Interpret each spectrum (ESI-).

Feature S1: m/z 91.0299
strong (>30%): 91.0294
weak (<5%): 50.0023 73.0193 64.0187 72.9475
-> Ion C5H3N2-, likely [M-H]- of C5H4N2; structure open. A better scan would help confirm this. Retention 775 s. Energy setting: 30.
Assigned peaks: 50.0023 = C3N- (loss of C2H3N) | 64.0187 = C4H2N- (loss of HCN) | 91.0294 = precursor
Ranked candidates for C5H4N2 [M-H]-: 26% Pyrrole-2-carbonitrile, N#Cc1ccc[nH]1 | 4% 1H-pyrrole-3-carbonitrile, N#Cc1cc[nH]c1 | 70% not listed

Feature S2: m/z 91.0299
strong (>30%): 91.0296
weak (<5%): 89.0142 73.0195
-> Best ion formula, uncertain: C5H3N2-. A better scan would help confirm this. Retention 764 s. Energy setting: 30.

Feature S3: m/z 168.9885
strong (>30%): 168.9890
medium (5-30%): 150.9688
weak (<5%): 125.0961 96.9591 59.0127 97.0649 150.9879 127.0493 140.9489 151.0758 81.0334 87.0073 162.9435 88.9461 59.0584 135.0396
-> Likely inorganic or metal-containing ion. A better scan would help confirm this. Retention 759 s. Energy setting: 30.

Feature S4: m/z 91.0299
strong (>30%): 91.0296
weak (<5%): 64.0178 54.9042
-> Ion C5H3N2-, likely [M-H]- of C5H4N2; structure open. A better scan would help confirm this. Retention 753 s. Energy setting: 30.
Assigned peaks: 64.0178 = C4H2N- (loss of HCN) | 91.0296 = precursor
Ranked candidates for C5H4N2 [M-H]-: 21% Pyrrole-2-carbonitrile, N#Cc1ccc[nH]1 | 9% 1H-pyrrole-3-carbonitrile, N#Cc1cc[nH]c1 | 70% not listed

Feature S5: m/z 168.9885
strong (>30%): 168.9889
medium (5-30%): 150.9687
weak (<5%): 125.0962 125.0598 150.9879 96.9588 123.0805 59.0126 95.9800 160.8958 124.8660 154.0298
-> Likely inorganic or metal-containing ion. A better scan would help confirm this. Retention 766 s. Energy setting: 30.

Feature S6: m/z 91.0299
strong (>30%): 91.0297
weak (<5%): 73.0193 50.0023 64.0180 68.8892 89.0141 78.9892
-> Best ion formula, uncertain: C5H3N2-. Retention 748 s. Energy setting: 30.

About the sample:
Organism or sample type: Homo sapiens
Acquired on: Thermo Q Exactive Plus Orbitrap
Sample metadata: strain: A549; material: cultured cells; genotype: doxycycline-inducible NRF2 knockdown (shNRF2); method: HILIC amide, negative mode, 1,2-13C-glucose labelling; treatment: Dox+ Cell Count; sample source: A549 Human Lung Cancer Cell
Dataset: NRF2 supports non-small cell lung cancer growth independently of CBP/p300-enhanced glutathione synthesis: Using 1,2-13C-glucose to measure PPP Flux in A549 cells (Part 3 of 3)
